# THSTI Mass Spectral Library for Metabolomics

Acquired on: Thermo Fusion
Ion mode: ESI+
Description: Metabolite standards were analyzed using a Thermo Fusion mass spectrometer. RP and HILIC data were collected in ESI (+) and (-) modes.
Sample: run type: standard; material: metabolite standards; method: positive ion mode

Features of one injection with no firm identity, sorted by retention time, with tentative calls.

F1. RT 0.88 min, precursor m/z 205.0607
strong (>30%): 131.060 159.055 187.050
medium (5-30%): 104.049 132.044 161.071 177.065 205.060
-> Tentative composition C10H9N2O3+. This spectrum alone may not be enough to confirm it. (p = 0.82).
Annotated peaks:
- 104.049 C7H6N+
- 131.060 C8H7N2+ (loss of C2H2O3)
- 132.044 C8H6NO+ (loss of C2H3NO2)
- 159.055 C9H7N2O+ (loss of CH2O2)
- 161.071 C9H9N2O+ (loss of CO2)
- 177.065 C9H9N2O2+ (loss of CO)
- 187.050 C10H7N2O2+ (loss of H2O)
- 205.060 precursor

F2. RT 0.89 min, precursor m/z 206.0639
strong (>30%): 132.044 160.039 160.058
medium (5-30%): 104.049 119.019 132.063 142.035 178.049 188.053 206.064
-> Neutral losses: H2O to 188.053, CH2O2 to 160.058, C2H2O3 to 132.063. Fragments with one fitting formula: 104.049 C7H6N+.

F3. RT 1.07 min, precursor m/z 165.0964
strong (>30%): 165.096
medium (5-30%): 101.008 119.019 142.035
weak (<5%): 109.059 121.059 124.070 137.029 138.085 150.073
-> Neutral losses: HCN to 138.085.

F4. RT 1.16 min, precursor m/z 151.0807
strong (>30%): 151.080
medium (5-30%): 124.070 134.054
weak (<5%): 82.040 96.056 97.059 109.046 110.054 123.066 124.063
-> Ion formula C6H8N5+; adduct and structure open. The selected precursor is its M+1 isotope peak.

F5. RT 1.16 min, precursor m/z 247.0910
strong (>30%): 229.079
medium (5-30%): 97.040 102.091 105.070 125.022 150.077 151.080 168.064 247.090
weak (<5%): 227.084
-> Neutral losses: H2O to 229.079. Fragments with one fitting formula: 150.077 C6H8N5+, 105.070 C8H9+, 102.091 C5H12NO+, 97.040 C4H5N2O+.

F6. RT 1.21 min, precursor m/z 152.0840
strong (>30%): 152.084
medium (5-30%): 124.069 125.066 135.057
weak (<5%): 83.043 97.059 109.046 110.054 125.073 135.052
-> Neutral losses: NH3 to 135.057, HCN to 125.073.

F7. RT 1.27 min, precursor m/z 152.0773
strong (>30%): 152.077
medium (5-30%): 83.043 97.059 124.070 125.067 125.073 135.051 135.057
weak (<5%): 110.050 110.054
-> Neutral losses: NH3 to 135.051, HCN to 125.067.

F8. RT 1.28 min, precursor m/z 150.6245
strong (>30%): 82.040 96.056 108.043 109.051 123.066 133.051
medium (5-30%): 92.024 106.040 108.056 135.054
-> No confident match or formula.

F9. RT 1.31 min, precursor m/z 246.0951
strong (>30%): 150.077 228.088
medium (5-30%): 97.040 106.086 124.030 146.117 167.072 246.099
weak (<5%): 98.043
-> Tentative composition C8H17NNaO6+.

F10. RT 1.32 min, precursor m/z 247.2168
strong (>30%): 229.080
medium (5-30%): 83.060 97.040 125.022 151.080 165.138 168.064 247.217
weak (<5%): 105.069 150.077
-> Fragments with one fitting formula: 165.138 C10H17N2+, 83.060 C4H7N2+.

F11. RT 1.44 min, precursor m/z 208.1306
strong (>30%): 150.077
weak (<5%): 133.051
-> Tentative composition C8H14N7+. (p = 0.71).
Structure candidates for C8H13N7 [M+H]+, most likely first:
- CC(N)=NN=C(N)c1ncc(CN)cn1: 16%
- none of these: 84%
Annotated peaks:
- 133.051 C6H5N4+ (loss of C2H9N3)
- 150.077 C6H8N5+ (loss of C2H6N2)

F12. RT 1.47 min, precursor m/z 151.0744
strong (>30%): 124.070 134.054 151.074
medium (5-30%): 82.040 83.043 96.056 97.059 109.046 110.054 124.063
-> Neutral losses: HCN to 124.063. Fragments with one fitting formula: 96.056 C4H6N3+, 82.040 C3H4N3+.

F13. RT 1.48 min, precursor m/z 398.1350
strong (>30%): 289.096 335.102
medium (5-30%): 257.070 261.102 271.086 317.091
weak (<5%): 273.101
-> Tentative composition C20H20N3O6+. (p = 0.80).
Annotated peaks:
- 257.070 C17H9N2O+
- 261.102 C17H13N2O+
- 271.086 C18H11N2O+
- 273.101 C18H13N2O+
- 289.096 C18H13N2O2+
- 317.091 C19H13N2O3+ (loss of CH7NO3)
- 335.102 C19H15N2O4+ (loss of CH5NO2)

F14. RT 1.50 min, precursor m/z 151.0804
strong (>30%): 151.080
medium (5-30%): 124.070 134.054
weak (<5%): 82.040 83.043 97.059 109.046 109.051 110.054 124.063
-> Neutral losses: NH3 to 134.054, HCN to 124.070.

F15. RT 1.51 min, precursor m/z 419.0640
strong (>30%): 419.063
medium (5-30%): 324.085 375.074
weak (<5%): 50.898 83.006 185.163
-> Ion C20H16KN2O6+, likely [M+K]+ of C20H16N2O6; structure open. This ion alone may not settle the call. (p = 0.81).
Annotated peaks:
- 324.085 C18H14NO5+ (loss of C2H2KNO)
- 375.074 C19H16KN2O4+ (loss of CO2)
- 419.063 precursor

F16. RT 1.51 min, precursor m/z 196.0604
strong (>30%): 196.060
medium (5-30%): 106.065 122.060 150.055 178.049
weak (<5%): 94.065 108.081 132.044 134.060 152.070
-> Tentatively 2-Hydroxy-7-methoxy-2H-1,4-benzoxazin-3(4H)-one, COc1ccc2c(c1)OC(O)C(=O)N2 (C9H9NO4, [M+H]+). (p = 0.51).
Structure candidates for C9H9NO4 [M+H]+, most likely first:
- 2-Hydroxy-7-methoxy-2H-1,4-benzoxazin-3(4H)-one, COc1ccc2c(c1)OC(O)C(=O)N2: 51%
- none of these: 49%
Annotated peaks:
- 94.065 C6H8N+
- 106.065 C7H8N+ (loss of C2H2O4)
- 108.081 C7H10N+ (loss of C2O4)
- 122.060 C7H8NO+ (loss of C2H2O3)
- 132.044 C8H6NO+ (loss of CH2O2 + H2O)
- 134.060 C8H8NO+ (loss of CH2O3)
- 150.055 C8H8NO2+ (loss of CH2O2)
- 152.070 C8H10NO2+ (loss of CO2)
- 178.049 C9H8NO3+ (loss of H2O)
- 196.060 precursor

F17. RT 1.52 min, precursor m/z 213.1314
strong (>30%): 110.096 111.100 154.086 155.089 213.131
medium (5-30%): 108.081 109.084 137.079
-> Ion formula C11H18NO3+; adduct and structure open. The selected precursor is its M+1 isotope peak.

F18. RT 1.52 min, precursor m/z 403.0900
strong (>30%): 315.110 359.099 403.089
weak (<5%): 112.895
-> Tentative composition C20H16N2NaO6+. (p = 0.72).
Structure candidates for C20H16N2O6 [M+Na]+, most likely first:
- CCC1(O)C(=O)OCc2c1cc1n(c2=O)Cc2cc3cc(O)c(O)cc3nc2-1: 11%
- none of these: 89%
Annotated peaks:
- 315.110 C18H16N2NaO2+ (loss of C2O4)
- 359.099 C19H16N2NaO4+ (loss of CO2)
- 403.089 precursor

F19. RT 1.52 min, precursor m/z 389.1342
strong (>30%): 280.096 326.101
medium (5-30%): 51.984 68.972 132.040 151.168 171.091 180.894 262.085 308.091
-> Tentative composition C19H21N2O7+. (p = 0.52).
Annotated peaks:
- 171.091 C11H11N2+
- 262.085 C17H12NO2+
- 280.096 C17H14NO3+
- 308.091 C18H14NO4+ (loss of CH7NO3)
- 326.101 C18H16NO5+ (loss of CH5NO2)

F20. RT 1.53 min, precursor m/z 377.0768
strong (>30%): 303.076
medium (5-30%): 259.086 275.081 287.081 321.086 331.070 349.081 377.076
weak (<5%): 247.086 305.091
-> Ion C20H13N2O6+, likely [M+H]+ of C20H12N2O6; structure open. (p = 0.79).
Annotated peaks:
- 247.086 C16H11N2O+
- 259.086 C17H11N2O+
- 275.081 C17H11N2O2+
- 287.081 C18H11N2O2+ (loss of C2H2O4)
- 303.076 C18H11N2O3+ (loss of C2H2O3)
- 305.091 C18H13N2O3+ (loss of C2O3)
- 321.086 C18H13N2O4+ (loss of C2O2)
- 331.070 C19H11N2O4+ (loss of CH2O2)
- 349.081 C19H13N2O5+ (loss of CO)
- 377.076 precursor

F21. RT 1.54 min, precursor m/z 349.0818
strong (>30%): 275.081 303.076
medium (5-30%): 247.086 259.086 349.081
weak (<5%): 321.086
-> Ion C19H13N2O5+, likely [M+H]+ of C19H12N2O5; structure open. (p = 0.79).
Annotated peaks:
- 247.086 C16H11N2O+
- 259.086 C17H11N2O+ (loss of C2H2O4)
- 275.081 C17H11N2O2+ (loss of C2H2O3)
- 303.076 C18H11N2O3+ (loss of CH2O2)
- 321.086 C18H13N2O4+ (loss of CO)
- 349.081 precursor

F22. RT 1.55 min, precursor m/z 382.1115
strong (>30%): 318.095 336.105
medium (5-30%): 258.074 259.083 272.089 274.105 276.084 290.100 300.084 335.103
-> Tentative composition C20H17N2O6+. The selected precursor is its M+1 isotope peak.

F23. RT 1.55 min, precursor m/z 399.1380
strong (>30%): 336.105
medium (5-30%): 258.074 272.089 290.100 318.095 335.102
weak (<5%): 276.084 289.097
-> Tentative composition C20H20N3O6+. The selected precursor is its M+1 isotope peak.

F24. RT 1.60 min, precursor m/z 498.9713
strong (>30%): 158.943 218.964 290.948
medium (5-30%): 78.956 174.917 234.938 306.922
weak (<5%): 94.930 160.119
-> Reads as inorganic or metal-containing ion. (p = 0.65)

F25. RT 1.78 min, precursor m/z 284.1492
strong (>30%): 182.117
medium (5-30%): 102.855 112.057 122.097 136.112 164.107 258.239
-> Tentative composition C14H22NO5+. (p = 0.66).
Structure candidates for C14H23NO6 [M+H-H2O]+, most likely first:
- COC(=O)C1CC(C(=O)O)OC1C(CC(C)C)NC(C)=O: 20%
- none of these: 80%
Annotated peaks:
- 122.097 C8H12N+
- 136.112 C9H14N+
- 164.107 C10H14NO+
- 182.117 C10H16NO2+

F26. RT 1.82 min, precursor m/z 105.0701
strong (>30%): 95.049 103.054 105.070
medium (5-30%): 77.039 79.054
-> Ion formula C8H9+; adduct and structure open.

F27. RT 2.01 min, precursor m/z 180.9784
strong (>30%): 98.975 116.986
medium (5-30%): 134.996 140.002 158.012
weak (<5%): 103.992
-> Reads as inorganic or metal-containing ion. (p = 0.80)

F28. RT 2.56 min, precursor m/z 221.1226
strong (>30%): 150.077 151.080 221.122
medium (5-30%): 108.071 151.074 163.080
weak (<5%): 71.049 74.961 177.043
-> Ion formula C10H14N5O+; adduct and structure open. The selected precursor is its M+1 isotope peak.

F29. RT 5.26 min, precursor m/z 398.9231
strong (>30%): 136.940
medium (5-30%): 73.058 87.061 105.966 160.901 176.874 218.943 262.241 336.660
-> Reads as inorganic or metal-containing ion. (p = 0.80)

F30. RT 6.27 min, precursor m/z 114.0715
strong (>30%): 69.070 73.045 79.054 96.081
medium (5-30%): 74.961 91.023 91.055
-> Unknown.

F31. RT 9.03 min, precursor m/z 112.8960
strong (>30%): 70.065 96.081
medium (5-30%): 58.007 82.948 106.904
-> Unassigned.

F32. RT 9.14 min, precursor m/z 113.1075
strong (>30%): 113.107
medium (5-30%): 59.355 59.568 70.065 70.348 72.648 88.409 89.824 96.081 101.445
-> Ion formula C6H13N2+; adduct and structure open.

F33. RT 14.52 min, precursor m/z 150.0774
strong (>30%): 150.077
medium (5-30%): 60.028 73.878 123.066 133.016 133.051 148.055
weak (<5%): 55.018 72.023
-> Ion C6H8N5+, likely [M+H]+ of C6H7N5; structure open.
